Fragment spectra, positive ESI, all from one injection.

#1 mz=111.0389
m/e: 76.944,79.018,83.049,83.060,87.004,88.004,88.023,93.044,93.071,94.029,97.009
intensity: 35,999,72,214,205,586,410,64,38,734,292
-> No confident match or formula. RT 158 s.

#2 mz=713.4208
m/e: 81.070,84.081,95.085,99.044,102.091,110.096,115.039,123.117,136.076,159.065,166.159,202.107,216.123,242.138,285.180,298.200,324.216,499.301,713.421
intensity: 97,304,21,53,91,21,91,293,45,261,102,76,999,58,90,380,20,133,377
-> Best ion formula, uncertain: C36H61N2O12+. Confidence 0.67. RT 147 s.
Annotated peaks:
  713.421 = C36H61N2O12+ precursor
  499.301 = C25H43N2O8+
  298.200 = C16H28NO4+
  285.180 = C14H25N2O4+
  242.138 = C12H20NO4+
  216.123 = C10H18NO4+
  202.107 = C9H16NO4+
  166.159 = C11H20N+
  159.065 = C7H11O4+
  136.076 = C8H10NO+
  123.117 = C9H15+
  115.039 = C5H7O3+
  102.091 = C5H12NO+
  99.044 = C5H7O2+
  84.081 = C5H10N+
  81.070 = C6H9+

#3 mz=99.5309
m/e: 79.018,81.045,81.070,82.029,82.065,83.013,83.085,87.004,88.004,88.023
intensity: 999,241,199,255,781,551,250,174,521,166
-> Unassigned. RT 159 s.

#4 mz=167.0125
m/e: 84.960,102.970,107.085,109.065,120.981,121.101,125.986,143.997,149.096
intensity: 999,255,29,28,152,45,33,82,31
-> Reads as inorganic or metal-containing ion. Confidence 0.80. RT 142 s.

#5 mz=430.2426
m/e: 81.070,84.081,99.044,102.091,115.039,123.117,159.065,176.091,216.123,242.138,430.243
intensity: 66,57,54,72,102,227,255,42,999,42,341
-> Likely COC(=O)CCC(=O)OCCN1C(C)(C)CC(OC(=O)CCC(=O)OC)CC1(C)C (C21H35NO8, [M+H]+). Likely class: Carboxylic acids and derivatives. Confidence 0.78. RT 146 s.
Annotated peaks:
  430.243 = C21H36NO8+ precursor
  242.138 = C12H20NO4+
  216.123 = C10H18NO4+
  176.091 = C7H14NO4+
  159.065 = C7H11O4+ (*CCOC(=O)CCC(=O)OC)
  123.117 = C9H15+
  115.039 = C5H7O3+ (*C(=O)CCC(=O)OC)
  102.091 = C5H12NO+
  99.044 = C5H7O2+
  84.081 = C5H10N+ tetrahydropyridinium (piperidine type)
  81.070 = C6H9+
Chance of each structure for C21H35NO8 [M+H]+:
  78% COC(=O)CCC(=O)OCCN1C(C)(C)CC(OC(=O)CCC(=O)OC)CC1(C)C
  22% not listed

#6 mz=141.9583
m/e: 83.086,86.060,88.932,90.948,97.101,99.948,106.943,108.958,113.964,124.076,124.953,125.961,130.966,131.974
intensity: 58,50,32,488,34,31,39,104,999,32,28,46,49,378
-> Reads as inorganic or metal-containing ion. Confidence 0.80. RT 160 s.

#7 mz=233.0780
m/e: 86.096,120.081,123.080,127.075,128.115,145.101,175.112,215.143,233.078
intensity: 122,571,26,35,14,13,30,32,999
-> Fragments with one fitting formula: 86.096 C5H12N+. Possible markers: 86.096 (leucine or isoleucine immonium). RT 164 s.

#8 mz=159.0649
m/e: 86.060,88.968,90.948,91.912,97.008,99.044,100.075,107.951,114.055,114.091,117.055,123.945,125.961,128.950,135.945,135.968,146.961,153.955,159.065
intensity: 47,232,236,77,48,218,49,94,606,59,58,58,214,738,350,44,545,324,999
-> Best ion formula, uncertain: C7H11O4+. This scan alone may not settle the call. Much of the strong signal is not assigned to this ion. RT 145 s.

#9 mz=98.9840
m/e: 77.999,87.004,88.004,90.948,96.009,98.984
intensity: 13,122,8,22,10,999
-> Composition H4O4P+; not identified further. Possibly formed in the source. RT 154 s.

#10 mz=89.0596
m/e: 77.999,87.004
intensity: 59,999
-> Best ion formula, uncertain: C4H9O2+. This scan alone may not settle the call. RT 160 s.

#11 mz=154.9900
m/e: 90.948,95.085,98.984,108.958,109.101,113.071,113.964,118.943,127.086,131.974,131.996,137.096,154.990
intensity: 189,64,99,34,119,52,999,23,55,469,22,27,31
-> Reads as inorganic or metal-containing ion. Confidence 0.80. RT 153 s.

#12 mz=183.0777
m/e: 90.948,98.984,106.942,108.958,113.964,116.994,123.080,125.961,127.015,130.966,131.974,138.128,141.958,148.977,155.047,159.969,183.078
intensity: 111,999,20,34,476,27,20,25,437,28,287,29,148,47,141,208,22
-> Likely Triethyl phosphate, CCOP(=O)(OCC)OCC (C6H15O4P, [M+H]+). This scan alone may not settle the call. Confidence 0.71. RT 156 s.
Annotated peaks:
  183.078 = C6H16O4P+ precursor
  155.047 = C4H12O4P+
  127.015 = C2H8O4P+
  98.984 = H4O4P+
Chance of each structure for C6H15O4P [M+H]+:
  71% Triethyl phosphate, CCOP(=O)(OCC)OCC
  29% not listed

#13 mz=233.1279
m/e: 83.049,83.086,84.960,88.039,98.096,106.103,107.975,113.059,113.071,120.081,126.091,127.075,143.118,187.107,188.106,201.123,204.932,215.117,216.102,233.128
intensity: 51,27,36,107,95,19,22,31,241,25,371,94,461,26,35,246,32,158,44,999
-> Composition C13H17N2O2+; not identified further. Confidence 0.97. RT 158 s.
Annotated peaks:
  233.128 = C13H17N2O2+ precursor
  216.102 = C13H14NO2+
  215.117 = C13H15N2O+
  188.106 = C12H14NO+
  127.075 = C7H11O2+
  126.091 = C7H12NO+
  120.081 = C8H10N+
  113.071 = C5H9N2O+
  113.059 = C6H9O2+
  98.096 = C6H12N+
  88.039 = C3H6NO2+
  83.086 = C6H11+
  83.049 = C5H7O+

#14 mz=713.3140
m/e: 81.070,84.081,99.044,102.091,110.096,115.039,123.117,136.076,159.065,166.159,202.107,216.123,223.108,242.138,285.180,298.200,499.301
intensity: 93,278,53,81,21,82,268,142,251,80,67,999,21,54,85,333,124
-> Ion C34H45N6O11+, likely [M+H]+ of C34H44N6O11; structure open. Likely class: Polypeptides. This scan alone may not settle the call. Confidence 0.89. RT 146 s.
Annotated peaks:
  298.200 = C16H28NO4+
  285.180 = C14H25N2O4+
  242.138 = C12H20NO4+
  216.123 = C10H18NO4+
  202.107 = C9H16NO4+
  166.159 = C11H20N+
  159.065 = C7H11O4+
  136.076 = C8H10NO+
  123.117 = C9H15+
  115.039 = C5H7O3+
  102.091 = C5H12NO+
  99.044 = C5H7O2+
  84.081 = C5H10N+
  81.070 = C6H9+
Chance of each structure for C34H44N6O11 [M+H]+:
  12% CC(C)CC(NC(=O)C1CCC(=O)N1)C(=O)NC(CO)C(=O)NC(Cc1ccc(O)cc1)C(=O)NCC(=O)NC(Cc1ccc(O)cc1)C(=O)O (in silico)
  88% not listed

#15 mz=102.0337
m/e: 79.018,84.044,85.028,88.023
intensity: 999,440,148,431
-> Unassigned. RT 163 s.

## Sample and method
Sample origin: Homo sapiens
MS platform: Q Exactive
Method: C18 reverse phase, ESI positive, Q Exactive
Material: tooth powder
Extract: methanol-water (1:1)
Clinical group: no disease reported
Project: phase2 1000 teeth
Keywords: Teeth, Stains
